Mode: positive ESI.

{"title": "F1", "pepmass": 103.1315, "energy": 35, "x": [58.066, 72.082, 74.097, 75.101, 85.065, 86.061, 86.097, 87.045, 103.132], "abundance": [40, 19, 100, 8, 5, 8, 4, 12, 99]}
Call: [M+H]+ of C6H15N; best candidate, uncertain: Triethylamine, CCN(CC)CC. What was isolated is the M+1 isotope of that ion. Elutes at 17.4 min.

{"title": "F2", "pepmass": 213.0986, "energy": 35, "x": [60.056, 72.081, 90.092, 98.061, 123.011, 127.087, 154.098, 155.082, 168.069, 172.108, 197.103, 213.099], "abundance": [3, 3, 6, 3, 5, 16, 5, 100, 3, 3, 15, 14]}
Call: The ion is C7H18NO4S+. What was isolated is the M+1 isotope of that ion. Elutes at 17.4 min.

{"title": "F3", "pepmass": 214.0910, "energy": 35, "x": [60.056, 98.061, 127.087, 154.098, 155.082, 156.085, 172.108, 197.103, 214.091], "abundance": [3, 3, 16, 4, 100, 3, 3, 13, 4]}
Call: No formula scored well. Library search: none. The spectrum may be mixed. Elutes at 17.4 min.

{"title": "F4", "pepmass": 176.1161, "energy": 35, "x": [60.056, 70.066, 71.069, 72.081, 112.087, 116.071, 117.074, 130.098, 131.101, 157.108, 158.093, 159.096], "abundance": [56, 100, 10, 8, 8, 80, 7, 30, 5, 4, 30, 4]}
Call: Small ions: 130.098 C5H12N3O+, 116.071 C5H10NO2+, 112.087 C5H10N3+, 72.081 C4H10N+, 70.066 C4H8N+. Possible markers: 70.066 (proline immonium). No formula scored well. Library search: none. The spectrum may be mixed. Elutes at 17.4 min.

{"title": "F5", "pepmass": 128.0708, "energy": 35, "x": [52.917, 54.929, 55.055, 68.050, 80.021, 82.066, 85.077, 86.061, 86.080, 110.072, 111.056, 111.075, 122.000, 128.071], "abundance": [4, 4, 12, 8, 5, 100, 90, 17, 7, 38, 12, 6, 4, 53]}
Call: Likely formula C6H9NO2 ([M+H]+, ion C6H10NO2+). Elutes at 17.5 min.

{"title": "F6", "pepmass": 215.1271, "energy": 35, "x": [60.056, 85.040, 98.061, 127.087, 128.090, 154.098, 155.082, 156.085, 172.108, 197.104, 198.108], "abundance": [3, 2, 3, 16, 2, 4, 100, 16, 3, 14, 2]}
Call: Small ions: 155.082 C7H11N2O2+. No formula scored well. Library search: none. The spectrum may be mixed. Elutes at 17.5 min.

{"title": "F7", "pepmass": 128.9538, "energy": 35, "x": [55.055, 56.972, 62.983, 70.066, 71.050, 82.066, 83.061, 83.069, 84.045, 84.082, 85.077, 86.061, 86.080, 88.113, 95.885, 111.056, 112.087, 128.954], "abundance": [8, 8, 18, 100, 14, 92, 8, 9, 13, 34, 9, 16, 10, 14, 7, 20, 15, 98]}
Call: No formula scored well. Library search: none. The spectrum may be mixed. Elutes at 17.5 min.

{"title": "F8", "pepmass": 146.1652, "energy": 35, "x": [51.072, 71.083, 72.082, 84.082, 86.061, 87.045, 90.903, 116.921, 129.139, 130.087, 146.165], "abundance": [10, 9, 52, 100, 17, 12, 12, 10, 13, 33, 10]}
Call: [M+H]+ of C7H19N3; best candidate, uncertain: spermidine, NCCCCNCCCN. Some main peaks are unassigned, so the spectrum may be mixed. Elutes at 17.5 min.

{"title": "F9", "pepmass": 112.0872, "energy": 35, "x": [70.066, 72.998, 82.071, 94.066, 95.061, 112.087], "abundance": [65, 9, 9, 8, 100, 41], "label": ["C4H8N+ loss of CH2N2", "", "", "", "C5H7N2+ loss of NH3", "precursor"]}
Call: Likely formula C5H9N3 ([M+H]+, ion C5H10N3+). Elutes at 17.5 min.
Chance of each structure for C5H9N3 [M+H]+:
- Betazole, NCCc1ccn[nH]1 (0.36)
- none of these (0.64)

{"title": "F10", "pepmass": 320.1718, "precursor_charge": "1+", "energy": 35, "x": [98.061, 136.076, 155.082, 216.102, 232.145, 233.129, 260.140, 261.124, 262.127, 303.145, 304.868, 320.172], "abundance": [6, 3, 4, 4, 2, 26, 6, 100, 5, 14, 2, 69], "label": ["C5H8NO+", "", "", "", "", "C13H17N2O2+ loss of C2H5N3O", "C14H18N3O2+ loss of CH4N2O", "C14H17N2O3+ loss of CH5N3", "", "C15H19N4O3+ loss of NH3", "", "precursor"]}
Call: [M+H]+ of C15H21N5O3; a weak lead is N=C(N)NCCCC1NC(=O)C(Cc2ccc(O)cc2)NC1=O or something close to it. Elutes at 17.5 min.
Chance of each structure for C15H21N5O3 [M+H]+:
- N=C(N)NCCCC1NC(=O)C(Cc2ccc(O)cc2)NC1=O (0.67)
- none of these (0.33)

{"title": "F11", "pepmass": 279.1591, "energy": 35, "x": [57.071, 64.020, 68.943, 69.102, 149.024, 150.027], "abundance": [4, 2, 2, 2, 100, 3], "label": ["", "", "", "", "C8H5O3+ loss of C8H18O", ""]}
Call: Likely formula C16H22O4 ([M+H]+, ion C16H23O4+). Class: Benzene and substituted derivatives. Elutes at 17.6 min.
Chance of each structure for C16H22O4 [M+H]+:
- Dibutyl phthalate, CCCCOC(=O)c1ccccc1C(=O)OCCCC (0.30)
- Diisobutyl phthalate, CC(C)COC(=O)c1ccccc1C(=O)OCC(C)C (0.11)
- none of these (0.59)

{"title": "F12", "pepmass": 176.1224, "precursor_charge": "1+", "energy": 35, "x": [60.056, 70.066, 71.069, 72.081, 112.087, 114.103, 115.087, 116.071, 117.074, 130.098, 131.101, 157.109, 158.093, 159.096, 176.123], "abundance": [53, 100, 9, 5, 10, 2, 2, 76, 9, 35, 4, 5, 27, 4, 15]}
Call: [M+H]+ of C6H14N4O2; best candidate, uncertain: Arginine, NC(N)=NCCCC(N)C(=O)O. What was isolated is the M+1 isotope of that ion. Elutes at 17.6 min.

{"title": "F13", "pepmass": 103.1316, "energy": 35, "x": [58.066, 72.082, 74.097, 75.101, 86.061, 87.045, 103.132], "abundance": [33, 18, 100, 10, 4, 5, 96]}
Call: [M+H]+ of C6H15N; best candidate, uncertain: Triethylamine, CCN(CC)CC. What was isolated is the M+1 isotope of that ion. Elutes at 17.6 min.

{"title": "F14", "pepmass": 128.0708, "energy": 35, "x": [58.941, 58.999, 59.023, 61.034, 68.050, 69.000, 82.066, 85.077, 86.061, 86.080, 110.072, 111.056, 128.071], "abundance": [6, 5, 5, 5, 12, 6, 100, 62, 13, 6, 29, 15, 57], "label": ["", "", "", "", "C4H6N+ loss of C2H4O2", "", "C5H8N+ loss of CH2O2", "", "C4H8NO+ loss of C2H2O", "", "", "", "precursor"]}
Call: Likely formula C6H9NO2 ([M+H]+, ion C6H10NO2+). Elutes at 17.6 min.
Chance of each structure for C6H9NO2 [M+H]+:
- 2,3,4,5-tetrahydropyridine-2-carboxylic acid, O=C(O)C1CCCC=N1 (0.36)
- 4-Methylene-proline, C=C1CNC(C(=O)O)C1 (0.11)
- none of these (0.53)

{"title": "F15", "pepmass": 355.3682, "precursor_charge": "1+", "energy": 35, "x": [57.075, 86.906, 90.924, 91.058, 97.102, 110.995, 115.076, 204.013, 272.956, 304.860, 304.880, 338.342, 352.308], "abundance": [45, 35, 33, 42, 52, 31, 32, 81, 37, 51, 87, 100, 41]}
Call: Tentative composition C22H47N2O+. Some main peaks are unassigned, so the spectrum may be mixed. Elutes at 17.6 min.

{"title": "F16", "pepmass": 104.0711, "precursor_charge": "1+", "energy": 35, "x": [57.034, 59.081, 66.007, 69.034, 74.097, 75.100, 79.061, 81.024, 86.061, 87.045, 104.071], "abundance": [28, 11, 12, 30, 26, 20, 13, 12, 65, 100, 71], "label": ["C3H5O+ loss of CH5NO", "", "", "C4H5O+ loss of H2O + NH3", "", "", "", "", "C4H8NO+ loss of H2O", "C4H7O2+ loss of NH3", "precursor"]}
Call: Likely formula C4H9NO2 ([M+H]+, ion C4H10NO2+). Elutes at 17.7 min.
Chance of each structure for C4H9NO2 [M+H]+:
- gamma-Aminobutyric acid, NCCCC(=O)O (0.35)
- none of these (0.65)

{"title": "F17", "pepmass": 294.1675, "precursor_charge": "1+", "energy": 35, "x": [58.953, 59.070, 82.028, 100.044, 110.072, 140.082, 190.098, 207.125, 218.093, 231.004, 234.135, 235.119, 249.147, 270.284, 277.141, 294.168], "abundance": [8, 7, 9, 8, 16, 19, 7, 14, 7, 7, 18, 100, 20, 7, 45, 91], "label": ["", "", "C4H4NO+", "", "C5H8N3+ loss of C7H12N4O2", "C6H10N3O+ loss of C6H10N4O", "C10H12N3O+ loss of C2H8N4O", "C10H15N4O+ loss of C2H5N3O", "", "", "C11H16N5O+ loss of CH4N2O", "C11H15N4O2+ loss of CH5N3", "C11H17N6O+ loss of CH3NO", "", "C12H17N6O2+ loss of NH3", "precursor"]}
Call: Likely formula C12H19N7O2 ([M+H]+, ion C12H20N7O2+). Elutes at 17.7 min.
Chance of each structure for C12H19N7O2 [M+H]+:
- N=C(N)NCCCC1NC(=O)C(Cc2cnc[nH]2)NC1=O (in silico) (0.20)
- none of these (0.80)

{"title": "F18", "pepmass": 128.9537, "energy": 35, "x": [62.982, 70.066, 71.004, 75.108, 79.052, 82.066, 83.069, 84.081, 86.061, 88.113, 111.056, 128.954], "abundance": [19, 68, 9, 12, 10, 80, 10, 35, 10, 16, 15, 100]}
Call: No formula scored well. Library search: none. Elutes at 17.7 min.

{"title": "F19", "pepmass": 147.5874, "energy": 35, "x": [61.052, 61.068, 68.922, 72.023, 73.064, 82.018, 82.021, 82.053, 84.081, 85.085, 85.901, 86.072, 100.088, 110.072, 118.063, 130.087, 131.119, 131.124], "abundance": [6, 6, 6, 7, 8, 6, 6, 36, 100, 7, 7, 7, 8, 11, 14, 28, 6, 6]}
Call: No formula scored well. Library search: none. The spectrum may be mixed. Elutes at 17.7 min.

{"title": "F20", "pepmass": 234.0772, "precursor_charge": "1+", "energy": 35, "x": [52.022, 53.040, 58.944, 112.074, 128.954, 144.993, 153.880, 234.077], "abundance": [8, 8, 10, 14, 49, 100, 12, 62], "label": ["", "C4H5+ loss of C3H12NNaO4S", "", "C4H11NNaO+ loss of C3H6O3S", "", "C3H6NaO3S+ loss of C4H11NO", "", "precursor"]}
Call: Tentative composition C7H17NNaO4S+. Elutes at 17.7 min.
Chance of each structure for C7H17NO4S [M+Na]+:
- C[N+](C)(CCO)CCCS(=O)(=O)[O-] (0.49)
- none of these (0.51)

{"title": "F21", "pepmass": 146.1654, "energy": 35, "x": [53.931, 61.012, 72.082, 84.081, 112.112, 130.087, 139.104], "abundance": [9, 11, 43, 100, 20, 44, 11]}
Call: [M+H]+ of C7H19N3; best candidate, uncertain: spermidine, NCCCCNCCCN. Some main peaks are unassigned, so the spectrum may be mixed. Elutes at 17.7 min.

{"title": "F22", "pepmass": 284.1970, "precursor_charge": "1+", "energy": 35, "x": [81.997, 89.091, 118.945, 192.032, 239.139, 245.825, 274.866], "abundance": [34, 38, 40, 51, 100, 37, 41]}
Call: Tentative composition C14H26N3O3+. A better scan would help confirm this. Some main peaks are unassigned, so the spectrum may be mixed. Elutes at 17.7 min.

{"title": "F23", "pepmass": 171.1494, "energy": 35, "x": [72.045, 83.086, 89.072, 114.092, 125.108, 126.092, 126.111, 154.087, 171.149], "abundance": [17, 5, 26, 2, 100, 3, 3, 6, 52], "label": ["C3H6NO+ loss of C6H13N", "C6H11+ loss of C3H8N2O", "C3H9N2O+ loss of C6H10", "", "C7H13N2+ loss of C2H6O", "", "", "", "precursor"]}
Call: Likely formula C9H18N2O ([M+H]+, ion C9H19N2O+). The spectrum may be mixed. Elutes at 17.7 min.

{"title": "F24", "pepmass": 194.0848, "precursor_charge": "1+", "energy": 35, "x": [58.066, 59.050, 64.070, 68.983, 70.066, 71.074, 72.082, 73.085, 111.882, 123.011, 135.044, 141.022, 147.081, 149.060, 163.039, 165.139, 176.961, 194.085], "abundance": [2, 2, 1, 1, 1, 5, 45, 1, 1, 28, 14, 2, 3, 1, 3, 1, 1, 100], "label": ["C3H8N+ loss of C4H8O3S", "", "", "", "", "", "C4H10N+ loss of C3H6O3S", "", "", "C3H7O3S+ loss of C4H9N", "", "", "", "", "", "", "", "precursor"]}
Call: Tentative composition C7H16NO3S+. Elutes at 17.7 min.

{"title": "F25", "pepmass": 112.0873, "energy": 35, "x": [50.939, 51.984, 55.936, 60.896, 64.095, 70.066, 95.061, 112.087], "abundance": [10, 12, 11, 13, 12, 86, 100, 37], "label": ["", "", "", "", "", "C4H8N+ loss of CH2N2", "C5H7N2+ loss of NH3", "precursor"]}
Call: [M+H]+ of C5H9N3; best candidate, uncertain: Betazole, NCCc1ccn[nH]1. Elutes at 17.7 min.
Chance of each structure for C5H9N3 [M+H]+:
- Betazole, NCCc1ccn[nH]1 (0.53)
- none of these (0.47)

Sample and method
Organism or sample type: Bacteroides fragilis
Mass spectrometer: Thermo Q-Exactive HF
Strain: ATCC 25285
Method: HILIC-HRMS
Time: 24 h
Treatment: 13C-labelled inulin tracer
Material: microbial cells
Title: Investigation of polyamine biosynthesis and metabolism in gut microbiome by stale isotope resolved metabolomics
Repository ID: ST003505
